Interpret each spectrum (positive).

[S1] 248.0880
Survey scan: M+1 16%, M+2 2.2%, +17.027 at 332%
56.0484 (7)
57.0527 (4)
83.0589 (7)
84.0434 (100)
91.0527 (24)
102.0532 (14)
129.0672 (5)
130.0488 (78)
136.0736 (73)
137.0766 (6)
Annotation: Fragment formulas: 136.0736 C8H10NO+, 130.0488 C5H8NO3+, 84.0434 C4H6NO+. [M+H-H2O]+ of C13H15NO5; a weak lead is N-Phenylacetylglutamic acid, O=C(O)CCC(NC(=O)Cc1ccccc1)C(=O)O or something close to it. Class: Carboxylic acids and derivatives. It comes off at 7.0 min. Collision energy 20.
Possible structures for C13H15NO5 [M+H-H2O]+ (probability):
- N-Phenylacetylglutamic acid, O=C(O)CCC(NC(=O)Cc1ccccc1)C(=O)O 0.44
- other 0.56

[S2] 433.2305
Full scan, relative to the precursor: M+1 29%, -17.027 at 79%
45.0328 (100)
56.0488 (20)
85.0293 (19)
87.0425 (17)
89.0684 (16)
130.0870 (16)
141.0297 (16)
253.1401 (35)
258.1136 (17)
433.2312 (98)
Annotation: By mass alone: 85.0293 C4H5O2+, 56.0488 C3H6N+, 45.0328 C2H5O+. It comes off at 6.9 min. Collision energy 20.

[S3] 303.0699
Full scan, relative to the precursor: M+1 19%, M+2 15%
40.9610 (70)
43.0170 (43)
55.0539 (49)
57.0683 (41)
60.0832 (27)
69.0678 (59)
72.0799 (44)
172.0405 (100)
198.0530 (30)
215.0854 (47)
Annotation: [M+K]+ of C13H16N2O4, probably Phenylacetylglutamine, NC(=O)CCC(NC(=O)Cc1ccccc1)C(=O)O. Class: Carboxylic acids and derivatives. This ion alone may not settle the call. It comes off at 7.0 min. Collision energy 20.

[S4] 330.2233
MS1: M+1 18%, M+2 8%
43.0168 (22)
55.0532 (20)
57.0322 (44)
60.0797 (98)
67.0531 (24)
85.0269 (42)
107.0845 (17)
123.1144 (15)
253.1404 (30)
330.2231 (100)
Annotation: Ion formula probably C17H32NO5+. A better scan would help confirm this. It comes off at 7.0 min. Collision energy 20.

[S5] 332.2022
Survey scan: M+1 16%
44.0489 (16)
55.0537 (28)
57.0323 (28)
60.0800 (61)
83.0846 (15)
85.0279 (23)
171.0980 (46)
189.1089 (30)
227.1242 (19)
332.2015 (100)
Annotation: Likely the lipid CAR 9:1;O2 (C16H29NO6, [M+H]+). A better scan would help confirm this. It comes off at 6.9 min. Collision energy 20.

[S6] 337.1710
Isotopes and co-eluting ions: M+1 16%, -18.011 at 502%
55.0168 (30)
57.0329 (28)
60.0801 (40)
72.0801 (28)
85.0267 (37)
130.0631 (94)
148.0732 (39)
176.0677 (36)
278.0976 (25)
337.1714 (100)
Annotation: Ion formula probably C17H25N2O5+. It comes off at 6.9 min. Collision energy 20.

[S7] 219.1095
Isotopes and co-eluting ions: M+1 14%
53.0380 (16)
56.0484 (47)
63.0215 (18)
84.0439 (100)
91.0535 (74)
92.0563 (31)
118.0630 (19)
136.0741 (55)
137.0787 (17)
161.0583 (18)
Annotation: Main product ions: 136.0741 C8H10NO+, 91.0535 C7H7+, 84.0439 C4H6NO+, 56.0484 C3H6N+. Likely formula C12H14N2O2 ([M+H]+, ion C12H15N2O2+). It comes off at 6.9 min. Collision energy 20.

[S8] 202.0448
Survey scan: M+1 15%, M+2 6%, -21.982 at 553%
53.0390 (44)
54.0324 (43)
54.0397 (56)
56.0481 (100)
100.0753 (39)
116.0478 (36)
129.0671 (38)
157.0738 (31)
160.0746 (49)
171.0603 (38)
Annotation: Ion formula C9H9NNaO3+; adduct and structure open. This ion alone may not settle the call. Some main peaks are unassigned, so the spectrum may be mixed. It comes off at 7.0 min. Collision energy 20.

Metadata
Species: Homo sapiens
MS platform: Bruker TIMS tof MS
Extract: FASP filtrate
Material: urine
Run details: chromatography: Reversed phase; Bruker Intensity Solo 1.8 C18-2 (2.1 × 100 mm 1.8 μm 90 Å); sample source: Urine
Title: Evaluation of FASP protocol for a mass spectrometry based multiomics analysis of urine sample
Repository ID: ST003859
